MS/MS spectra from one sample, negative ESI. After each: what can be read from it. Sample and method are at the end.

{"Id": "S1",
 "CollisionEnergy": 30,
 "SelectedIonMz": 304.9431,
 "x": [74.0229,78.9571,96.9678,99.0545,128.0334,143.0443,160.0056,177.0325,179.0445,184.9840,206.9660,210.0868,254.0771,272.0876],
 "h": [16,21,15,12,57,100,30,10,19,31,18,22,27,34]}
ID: Precursor loses H3PO4 to 206.9660. Formula: undetermined. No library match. It comes off at 1.1 min.

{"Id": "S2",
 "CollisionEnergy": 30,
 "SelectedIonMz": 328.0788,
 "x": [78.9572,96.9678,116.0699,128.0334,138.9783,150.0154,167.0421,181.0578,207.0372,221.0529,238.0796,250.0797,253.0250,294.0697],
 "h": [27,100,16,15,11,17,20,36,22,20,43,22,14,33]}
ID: Tentative composition C10H19NO9P-. The spectrum may be mixed. It comes off at 1.6 min.

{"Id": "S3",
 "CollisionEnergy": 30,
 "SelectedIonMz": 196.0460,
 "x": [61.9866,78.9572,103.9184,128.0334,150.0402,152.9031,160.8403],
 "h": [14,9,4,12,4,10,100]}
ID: Tentative composition C6H6N5O3-. This ion alone may not settle the call. Much of the strong signal is not assigned to this ion. It comes off at 1.7 min.

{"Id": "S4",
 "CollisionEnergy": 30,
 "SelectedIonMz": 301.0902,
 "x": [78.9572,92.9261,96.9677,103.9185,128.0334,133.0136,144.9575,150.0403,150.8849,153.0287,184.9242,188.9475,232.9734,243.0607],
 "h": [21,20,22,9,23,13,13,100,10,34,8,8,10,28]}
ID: Tentative composition C10H9N10O2-. (p = 0.52). It comes off at 1.7 min.
Peak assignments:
  150.0403 C5H4N5O-

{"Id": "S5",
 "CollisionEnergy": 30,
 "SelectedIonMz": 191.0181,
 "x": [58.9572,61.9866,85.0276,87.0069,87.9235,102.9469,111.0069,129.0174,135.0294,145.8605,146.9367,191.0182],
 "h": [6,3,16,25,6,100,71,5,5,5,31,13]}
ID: Tentative composition C6H7O7-. A better scan would help confirm this. Much of the strong signal is not assigned to this ion. The spectrum may be mixed. It comes off at 2.3 min.

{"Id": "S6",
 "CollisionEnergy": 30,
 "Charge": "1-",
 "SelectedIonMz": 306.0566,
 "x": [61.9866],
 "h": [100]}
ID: Reads as inorganic or metal-containing ion. (p = 0.65). It comes off at 3.2 min.

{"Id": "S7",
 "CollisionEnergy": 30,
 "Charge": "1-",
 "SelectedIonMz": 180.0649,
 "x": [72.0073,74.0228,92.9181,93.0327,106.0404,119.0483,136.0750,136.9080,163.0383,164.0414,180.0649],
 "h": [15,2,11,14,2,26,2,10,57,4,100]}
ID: [M-H]- of C9H11NO3, probably Tyrosine, NC(Cc1ccc(O)cc1)C(=O)O. It comes off at 3.4 min.

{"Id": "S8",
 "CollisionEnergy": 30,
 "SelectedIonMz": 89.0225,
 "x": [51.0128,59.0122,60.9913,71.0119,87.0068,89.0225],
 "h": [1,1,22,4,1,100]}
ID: Precursor loses H2O to 71.0119, C2H4 to 60.9913. Formula: undetermined. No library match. It comes off at 3.4 min.

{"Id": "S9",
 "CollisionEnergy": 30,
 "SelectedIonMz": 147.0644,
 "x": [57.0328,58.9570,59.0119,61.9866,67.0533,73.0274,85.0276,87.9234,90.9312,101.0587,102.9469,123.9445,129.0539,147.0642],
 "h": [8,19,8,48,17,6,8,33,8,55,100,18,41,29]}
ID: Precursor loses H2O to 129.0539, CH2O2 to 101.0587. Formula: undetermined. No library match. The spectrum may be mixed. It comes off at 3.7 min.

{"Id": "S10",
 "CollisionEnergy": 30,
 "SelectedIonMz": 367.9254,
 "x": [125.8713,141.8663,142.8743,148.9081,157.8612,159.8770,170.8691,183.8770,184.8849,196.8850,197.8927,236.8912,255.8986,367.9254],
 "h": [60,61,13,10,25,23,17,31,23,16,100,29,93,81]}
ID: Reads as inorganic or metal-containing ion. (p = 0.80). It comes off at 3.7 min.

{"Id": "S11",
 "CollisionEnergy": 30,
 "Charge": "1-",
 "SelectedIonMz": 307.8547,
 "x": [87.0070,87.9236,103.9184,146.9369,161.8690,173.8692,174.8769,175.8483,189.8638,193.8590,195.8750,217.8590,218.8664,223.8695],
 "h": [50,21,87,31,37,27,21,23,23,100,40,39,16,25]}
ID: Reads as inorganic or metal-containing ion. (p = 0.80). It comes off at 4.4 min.

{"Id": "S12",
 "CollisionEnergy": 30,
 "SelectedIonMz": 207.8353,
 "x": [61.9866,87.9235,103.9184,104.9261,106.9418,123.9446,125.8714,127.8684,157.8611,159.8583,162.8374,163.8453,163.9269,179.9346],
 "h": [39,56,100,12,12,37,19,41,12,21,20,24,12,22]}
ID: Reads as inorganic or metal-containing ion. (p = 0.80) The spectrum may be mixed. It comes off at 4.4 min.

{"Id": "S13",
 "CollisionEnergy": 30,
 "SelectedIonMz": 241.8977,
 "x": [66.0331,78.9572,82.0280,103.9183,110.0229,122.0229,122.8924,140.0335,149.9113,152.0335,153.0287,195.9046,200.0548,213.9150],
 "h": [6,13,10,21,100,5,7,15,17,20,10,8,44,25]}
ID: Reads as inorganic or metal-containing ion. A better scan would help confirm this. (p = 0.78). It comes off at 4.4 min.

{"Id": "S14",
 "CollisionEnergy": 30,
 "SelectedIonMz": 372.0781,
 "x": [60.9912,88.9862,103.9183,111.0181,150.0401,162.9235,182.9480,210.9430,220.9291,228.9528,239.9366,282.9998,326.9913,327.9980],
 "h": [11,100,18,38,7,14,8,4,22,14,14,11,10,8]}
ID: Reads as inorganic or metal-containing ion. (p = 0.65). It comes off at 6.2 min.

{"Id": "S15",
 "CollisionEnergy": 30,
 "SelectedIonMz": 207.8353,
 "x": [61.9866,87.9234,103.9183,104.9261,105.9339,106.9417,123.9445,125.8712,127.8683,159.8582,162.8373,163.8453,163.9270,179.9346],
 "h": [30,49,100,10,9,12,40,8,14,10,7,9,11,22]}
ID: Reads as inorganic or metal-containing ion. (p = 0.80) The spectrum may be mixed. It comes off at 7.1 min.

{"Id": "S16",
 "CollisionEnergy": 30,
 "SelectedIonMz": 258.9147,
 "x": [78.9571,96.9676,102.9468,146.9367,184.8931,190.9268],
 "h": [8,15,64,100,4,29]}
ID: Reads as inorganic or metal-containing ion. (p = 0.80). It comes off at 7.5 min.

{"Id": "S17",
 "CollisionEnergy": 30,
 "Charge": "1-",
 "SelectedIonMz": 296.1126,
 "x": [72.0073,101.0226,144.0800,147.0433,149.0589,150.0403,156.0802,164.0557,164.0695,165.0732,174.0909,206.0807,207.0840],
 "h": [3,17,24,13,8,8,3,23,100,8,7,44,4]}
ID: Tentative composition C14H18NO6-. The call may need more than this one scan. It comes off at 8.2 min.

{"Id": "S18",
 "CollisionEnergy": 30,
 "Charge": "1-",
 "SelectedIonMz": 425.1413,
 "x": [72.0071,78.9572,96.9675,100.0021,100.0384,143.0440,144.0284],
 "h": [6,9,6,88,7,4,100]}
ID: Formula: undetermined. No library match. It comes off at 8.3 min.

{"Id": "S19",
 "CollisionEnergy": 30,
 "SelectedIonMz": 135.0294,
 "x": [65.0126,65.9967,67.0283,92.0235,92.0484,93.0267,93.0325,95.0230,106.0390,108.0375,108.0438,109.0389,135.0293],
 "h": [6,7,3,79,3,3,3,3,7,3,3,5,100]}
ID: Tentative composition C4H7O5-. This ion alone may not settle the call. The spectrum may be mixed. It comes off at 8.8 min.

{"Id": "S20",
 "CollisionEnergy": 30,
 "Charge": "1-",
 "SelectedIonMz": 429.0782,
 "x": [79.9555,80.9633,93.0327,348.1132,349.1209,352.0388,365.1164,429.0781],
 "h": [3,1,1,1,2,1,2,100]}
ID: Likely formula C25H18O5S ([M-H]-, ion C25H17O5S-). (p = 0.95). It comes off at 10.9 min.
Peak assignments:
  348.1132 C25H16O2-•
  349.1209 C25H17O2-
  352.0388 C19H12O5S-•
  365.1164 C25H17O3-
  429.0781 precursor

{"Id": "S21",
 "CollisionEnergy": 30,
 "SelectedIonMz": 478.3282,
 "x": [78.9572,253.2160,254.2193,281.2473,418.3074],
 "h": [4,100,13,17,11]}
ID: Tentative composition C24H49NO6P-. (p = 0.83) The spectrum may be mixed. It comes off at 11.8 min.
Peak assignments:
  253.2160 C16H29O2-
  281.2473 C18H33O2-
  418.3074 C22H45NO4P-

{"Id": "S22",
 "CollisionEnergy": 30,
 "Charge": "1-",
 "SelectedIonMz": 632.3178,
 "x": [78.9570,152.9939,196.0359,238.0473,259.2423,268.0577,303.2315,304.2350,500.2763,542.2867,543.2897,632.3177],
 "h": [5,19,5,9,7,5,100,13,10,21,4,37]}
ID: Tentative composition C30H51NO11P-. This ion alone may not settle the call. (p = 0.59). It comes off at 11.8 min.
Peak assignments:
  152.9939 C3H6O5P-
  196.0359 C5H11NO5P-
  238.0473 C7H13NO6P-
  259.2423 C19H31-
  268.0577 C8H15NO7P-
  303.2315 C20H31O2-
  500.2763 C25H43NO7P-
  542.2867 C27H45NO8P-
  632.3177 precursor

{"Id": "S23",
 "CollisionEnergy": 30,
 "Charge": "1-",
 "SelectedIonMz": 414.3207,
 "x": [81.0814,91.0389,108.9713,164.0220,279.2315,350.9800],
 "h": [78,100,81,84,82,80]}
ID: Tentative composition C23H44NO5-. Much of the strong signal is not assigned to this ion. It comes off at 11.9 min.

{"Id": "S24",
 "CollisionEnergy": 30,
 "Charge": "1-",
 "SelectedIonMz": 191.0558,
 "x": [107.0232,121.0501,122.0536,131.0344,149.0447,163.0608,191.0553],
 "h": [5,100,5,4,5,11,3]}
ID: Tentative composition C7H11O6-. This ion alone may not settle the call. (p = 0.87). It comes off at 12.7 min.
Peak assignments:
  121.0501 C4H9O4-
  131.0344 C5H7O4-
  149.0447 C5H9O5-
  163.0608 C6H11O5-
  191.0553 precursor

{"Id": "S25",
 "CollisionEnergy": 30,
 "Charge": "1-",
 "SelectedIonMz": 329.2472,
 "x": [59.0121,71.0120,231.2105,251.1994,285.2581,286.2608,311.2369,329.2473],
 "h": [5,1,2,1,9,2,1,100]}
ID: Ion formula C22H33O2-; adduct and structure open. It comes off at 13.2 min.

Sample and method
Species: Homo sapiens
Genotype: SIRT3 knockdown (shSIRT3)
Method: negative mode, HSS T3 reversed phase
Time: 72 h pyruvate deprivation
Material: colorectal cancer cells
Treatment: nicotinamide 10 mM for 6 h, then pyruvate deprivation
Strain: RKO
Dataset: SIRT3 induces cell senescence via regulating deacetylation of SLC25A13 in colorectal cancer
